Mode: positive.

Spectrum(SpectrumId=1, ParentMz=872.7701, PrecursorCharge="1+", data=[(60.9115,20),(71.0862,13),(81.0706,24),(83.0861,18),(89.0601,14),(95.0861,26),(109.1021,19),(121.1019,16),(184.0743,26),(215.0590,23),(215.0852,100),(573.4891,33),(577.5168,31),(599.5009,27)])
Ion formula probably C55H102NO6+. Observed at 19.0 min.

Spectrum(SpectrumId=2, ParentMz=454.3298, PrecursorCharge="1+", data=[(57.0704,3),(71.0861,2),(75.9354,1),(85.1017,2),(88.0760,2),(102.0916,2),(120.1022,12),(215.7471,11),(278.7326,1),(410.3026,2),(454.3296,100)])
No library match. Formula: undetermined. Small ions: 120.1022 C5H14NO2+, 102.0916 C5H12NO+, 88.0760 C4H10NO+, 85.1017 C6H13+, 71.0861 C5H11+, 57.0704 C4H9+. Observed at 19.0 min.

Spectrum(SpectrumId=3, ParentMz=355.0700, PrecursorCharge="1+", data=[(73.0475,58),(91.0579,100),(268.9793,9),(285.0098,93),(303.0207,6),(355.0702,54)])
Reads as siloxane background ion. Observed at 19.1 min.

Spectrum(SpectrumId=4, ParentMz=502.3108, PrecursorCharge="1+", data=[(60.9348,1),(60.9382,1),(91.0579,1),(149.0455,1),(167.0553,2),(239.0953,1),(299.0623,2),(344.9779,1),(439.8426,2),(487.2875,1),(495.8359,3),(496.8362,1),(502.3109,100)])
Reads as siloxane background ion. Observed at 19.1 min.

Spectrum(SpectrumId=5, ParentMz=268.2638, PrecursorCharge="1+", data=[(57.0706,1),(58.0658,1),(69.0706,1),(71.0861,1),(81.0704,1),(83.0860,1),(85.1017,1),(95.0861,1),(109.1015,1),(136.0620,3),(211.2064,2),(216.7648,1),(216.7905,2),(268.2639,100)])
Composition C17H34NO+; not identified further. Observed at 19.2 min.

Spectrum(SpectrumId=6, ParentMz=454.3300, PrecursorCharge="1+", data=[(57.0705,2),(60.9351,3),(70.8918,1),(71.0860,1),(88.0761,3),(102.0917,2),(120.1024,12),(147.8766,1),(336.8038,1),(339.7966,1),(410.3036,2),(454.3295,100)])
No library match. Tentative formulas, best first: C22H49NO6P+ (65% of fragment height). Small ions: 120.1024 C5H14NO2+, 102.0917 C5H12NO+, 88.0761 C4H10NO+, 71.0860 C5H11+, 57.0705 C4H9+. Observed at 19.2 min.

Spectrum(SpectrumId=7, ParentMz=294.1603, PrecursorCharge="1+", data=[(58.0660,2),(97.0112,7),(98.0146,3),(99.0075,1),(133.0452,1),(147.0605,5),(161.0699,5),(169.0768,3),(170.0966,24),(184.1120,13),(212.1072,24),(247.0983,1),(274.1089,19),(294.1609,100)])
[M+H]+ of C18H19N3O; best candidate, uncertain: ondansetron, Cc1nccn1CC1CCc2c(c3ccccc3n2C)C1=O. Observed at 19.3 min.
Ranked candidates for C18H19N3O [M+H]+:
- ondansetron, Cc1nccn1CC1CCc2c(c3ccccc3n2C)C1=O 51%
- Cc1nccn1CC1(C)CCC(=O)c2c1[nH]c1ccccc21 4%
- other 45%

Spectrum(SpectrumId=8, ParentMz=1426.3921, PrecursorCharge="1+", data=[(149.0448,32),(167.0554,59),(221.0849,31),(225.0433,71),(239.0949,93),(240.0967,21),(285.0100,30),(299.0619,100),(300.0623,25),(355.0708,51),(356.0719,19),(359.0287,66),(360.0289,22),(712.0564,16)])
Reads as siloxane background ion. Observed at 19.3 min.

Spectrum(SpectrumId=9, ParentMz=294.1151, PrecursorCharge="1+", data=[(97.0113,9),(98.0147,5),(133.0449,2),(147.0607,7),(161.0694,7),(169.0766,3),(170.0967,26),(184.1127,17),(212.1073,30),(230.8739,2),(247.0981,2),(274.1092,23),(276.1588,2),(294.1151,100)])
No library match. Formula: undetermined. Mass differences fit HF to 274.1092. Small ions: 170.0967 C12H12N+. The spectrum may be mixed. Observed at 19.4 min.

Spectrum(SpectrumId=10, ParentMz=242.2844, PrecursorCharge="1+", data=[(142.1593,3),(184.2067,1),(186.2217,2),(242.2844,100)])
[M]+ of C16H36N; probably Tetrabutylammonium, CCCC[N+](CCCC)(CCCC)CCCC or a near isomer. Observed at 19.4 min.
Ranked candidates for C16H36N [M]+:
- Tetrabutylammonium, CCCC[N+](CCCC)(CCCC)CCCC 48%
- other 52%

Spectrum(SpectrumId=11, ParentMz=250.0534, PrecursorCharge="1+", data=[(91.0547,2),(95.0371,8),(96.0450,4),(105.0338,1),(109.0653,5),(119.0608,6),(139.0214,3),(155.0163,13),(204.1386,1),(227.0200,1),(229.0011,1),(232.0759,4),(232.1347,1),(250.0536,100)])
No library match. Formula: undetermined. Small ions: 109.0653 C7H9O+, 96.0450 C5H6NO+, 91.0547 C7H7+. Observed at 19.4 min.

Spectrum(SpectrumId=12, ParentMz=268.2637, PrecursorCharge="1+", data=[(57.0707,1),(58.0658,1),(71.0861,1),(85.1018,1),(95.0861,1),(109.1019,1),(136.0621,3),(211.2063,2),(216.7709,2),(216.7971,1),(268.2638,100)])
Composition C17H34NO+; not identified further. Observed at 19.4 min.

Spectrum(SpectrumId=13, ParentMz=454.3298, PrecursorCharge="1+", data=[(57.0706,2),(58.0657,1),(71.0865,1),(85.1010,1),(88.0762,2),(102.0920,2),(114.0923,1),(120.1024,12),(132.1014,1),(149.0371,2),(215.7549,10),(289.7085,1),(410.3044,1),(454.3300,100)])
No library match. Formula: undetermined. Small ions: 120.1024 C5H14NO2+, 114.0923 C6H12NO+, 102.0920 C5H12NO+, 88.0762 C4H10NO+, 85.1010 C6H13+, 71.0865 C5H11+, 58.0657 C3H8N+, 57.0706 C4H9+. Observed at 19.4 min.

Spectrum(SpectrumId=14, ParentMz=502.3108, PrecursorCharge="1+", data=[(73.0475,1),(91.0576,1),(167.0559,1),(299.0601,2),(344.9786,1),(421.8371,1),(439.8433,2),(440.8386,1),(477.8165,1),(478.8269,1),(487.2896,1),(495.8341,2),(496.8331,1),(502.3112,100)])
Reads as siloxane background ion. Observed at 19.5 min.

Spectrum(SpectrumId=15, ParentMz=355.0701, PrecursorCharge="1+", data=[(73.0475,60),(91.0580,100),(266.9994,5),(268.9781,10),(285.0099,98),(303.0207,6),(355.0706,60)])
Reads as siloxane background ion. Observed at 19.5 min.

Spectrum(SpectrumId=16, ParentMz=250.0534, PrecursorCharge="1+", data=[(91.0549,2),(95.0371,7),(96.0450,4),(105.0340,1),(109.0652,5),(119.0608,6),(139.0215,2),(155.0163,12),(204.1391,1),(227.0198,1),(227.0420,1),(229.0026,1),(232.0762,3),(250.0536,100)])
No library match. Formula: undetermined. Small ions: 109.0652 C7H9O+, 96.0450 C5H6NO+, 91.0549 C7H7+. Possible markers: 91.0549 (benzyl or tropylium). Observed at 19.6 min.

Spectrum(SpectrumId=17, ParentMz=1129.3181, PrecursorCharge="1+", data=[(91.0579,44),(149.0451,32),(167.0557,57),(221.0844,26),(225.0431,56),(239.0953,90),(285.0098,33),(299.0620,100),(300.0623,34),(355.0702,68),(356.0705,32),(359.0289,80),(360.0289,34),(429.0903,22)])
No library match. Formula: undetermined. Small ions: 149.0451 C5H9O5+. Observed at 19.6 min.

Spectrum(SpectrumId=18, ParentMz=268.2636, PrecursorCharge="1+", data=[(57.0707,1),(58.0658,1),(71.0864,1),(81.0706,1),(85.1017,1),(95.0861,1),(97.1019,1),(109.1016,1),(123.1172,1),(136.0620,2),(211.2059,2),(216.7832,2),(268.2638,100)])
Composition C17H34NO+; not identified further. Observed at 19.6 min.

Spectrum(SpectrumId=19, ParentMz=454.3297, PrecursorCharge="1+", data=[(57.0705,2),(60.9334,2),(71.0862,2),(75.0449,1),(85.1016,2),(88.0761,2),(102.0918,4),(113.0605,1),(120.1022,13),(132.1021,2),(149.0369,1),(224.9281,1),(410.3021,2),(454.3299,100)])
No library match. Tentative formulas, best first: C22H49NO6P+ (68% of fragment height). Small ions: 120.1022 C5H14NO2+, 113.0605 C6H9O2+, 102.0918 C5H12NO+, 88.0761 C4H10NO+, 85.1016 C6H13+, 75.0449 C3H7O2+, 71.0862 C5H11+, 57.0705 C4H9+. Observed at 19.6 min.

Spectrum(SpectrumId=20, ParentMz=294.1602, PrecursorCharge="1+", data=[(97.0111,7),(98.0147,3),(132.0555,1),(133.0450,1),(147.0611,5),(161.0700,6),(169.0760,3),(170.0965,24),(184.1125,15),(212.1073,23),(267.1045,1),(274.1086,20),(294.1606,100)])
[M+H]+ of C18H19N3O; best candidate, uncertain: ondansetron, Cc1nccn1CC1CCc2c(c3ccccc3n2C)C1=O. Likely class: Indoles and derivatives. Observed at 19.7 min.
Ranked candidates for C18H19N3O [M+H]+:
- ondansetron, Cc1nccn1CC1CCc2c(c3ccccc3n2C)C1=O 51%
- Cc1nccn1CC1(C)CCC(=O)c2c1[nH]c1ccccc21 4%
- other 45%

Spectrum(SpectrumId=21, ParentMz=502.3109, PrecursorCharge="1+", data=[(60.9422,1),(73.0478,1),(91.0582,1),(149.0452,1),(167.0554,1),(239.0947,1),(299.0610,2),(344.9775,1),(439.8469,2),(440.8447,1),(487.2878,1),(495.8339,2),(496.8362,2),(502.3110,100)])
Reads as siloxane background ion. Observed at 19.7 min.

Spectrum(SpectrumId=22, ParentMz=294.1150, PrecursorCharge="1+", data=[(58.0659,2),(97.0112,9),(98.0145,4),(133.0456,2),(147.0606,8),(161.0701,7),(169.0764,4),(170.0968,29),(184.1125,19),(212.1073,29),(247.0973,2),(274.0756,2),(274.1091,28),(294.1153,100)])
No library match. Formula: undetermined. Mass differences fit HF to 274.1091. Small ions: 170.0968 C12H12N+, 58.0659 C3H8N+. The spectrum may be mixed. Observed at 19.7 min.

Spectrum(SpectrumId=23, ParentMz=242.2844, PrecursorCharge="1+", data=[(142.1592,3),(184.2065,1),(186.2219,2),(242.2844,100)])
[M]+ of C16H36N; probably Tetrabutylammonium, CCCC[N+](CCCC)(CCCC)CCCC or a near isomer. Likely class: Organonitrogen compounds. Observed at 19.8 min.
Ranked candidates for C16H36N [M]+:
- Tetrabutylammonium, CCCC[N+](CCCC)(CCCC)CCCC 48%
- other 52%

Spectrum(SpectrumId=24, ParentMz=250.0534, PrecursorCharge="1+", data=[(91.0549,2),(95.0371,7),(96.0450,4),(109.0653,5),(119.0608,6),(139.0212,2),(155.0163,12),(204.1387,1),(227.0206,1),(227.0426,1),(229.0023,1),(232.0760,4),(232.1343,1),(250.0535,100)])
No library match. Formula: undetermined. Small ions: 109.0653 C7H9O+, 96.0450 C5H6NO+, 91.0549 C7H7+. Possible markers: 91.0549 (benzyl or tropylium). Observed at 19.8 min.

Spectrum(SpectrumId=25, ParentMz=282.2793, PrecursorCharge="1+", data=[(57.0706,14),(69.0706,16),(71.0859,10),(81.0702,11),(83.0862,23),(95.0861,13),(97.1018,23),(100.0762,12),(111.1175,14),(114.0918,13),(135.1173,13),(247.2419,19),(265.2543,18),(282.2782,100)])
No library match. Formula: undetermined. Mass differences fit NH3 to 265.2543, H2O + NH3 to 247.2419. Small ions: 114.0918 C6H12NO+, 111.1175 C8H15+, 100.0762 C5H10NO+, 97.1018 C7H13+, 95.0861 C7H11+, 83.0862 C6H11+, 69.0706 C5H9+, 57.0706 C4H9+. Observed at 19.8 min.

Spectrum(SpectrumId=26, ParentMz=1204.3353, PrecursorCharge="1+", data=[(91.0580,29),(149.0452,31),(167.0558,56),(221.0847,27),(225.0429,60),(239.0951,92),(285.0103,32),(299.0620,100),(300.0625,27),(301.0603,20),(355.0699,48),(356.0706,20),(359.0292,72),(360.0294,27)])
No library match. Formula: undetermined. Small ions: 149.0452 C5H9O5+. Observed at 19.8 min.

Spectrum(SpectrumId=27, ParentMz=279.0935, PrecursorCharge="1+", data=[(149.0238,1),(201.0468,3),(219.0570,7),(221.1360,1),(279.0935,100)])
[M+H]+ of C18H15OP: Triphenylphosphine oxide, O=P(c1ccccc1)(c1ccccc1)c1ccccc1. Observed at 19.9 min.

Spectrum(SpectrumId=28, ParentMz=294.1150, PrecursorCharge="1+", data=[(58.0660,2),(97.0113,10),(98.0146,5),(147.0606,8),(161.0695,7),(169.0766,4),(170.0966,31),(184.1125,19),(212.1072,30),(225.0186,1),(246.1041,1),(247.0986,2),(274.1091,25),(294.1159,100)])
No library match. Formula: undetermined. Mass differences fit HF to 274.1091. Small ions: 170.0966 C12H12N+, 58.0660 C3H8N+. The spectrum may be mixed. Observed at 19.9 min.

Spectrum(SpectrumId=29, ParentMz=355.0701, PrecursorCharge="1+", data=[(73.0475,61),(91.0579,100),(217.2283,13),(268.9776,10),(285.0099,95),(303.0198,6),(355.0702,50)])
Reads as siloxane background ion. Observed at 20.0 min.

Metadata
Organism or sample type: Danio rerio
Mass spectrometer: Thermo Q Exactive HF-X Orbitrap
Sample: time: 4 weeks; method: reversed phase C18, positive/negative switching, lipidomics; genotype: wild type; material: muscle; chromatography: Reversed phase; ACQUITY UPLC BEH C18 (100 x 2.1mm,1.7um)
Data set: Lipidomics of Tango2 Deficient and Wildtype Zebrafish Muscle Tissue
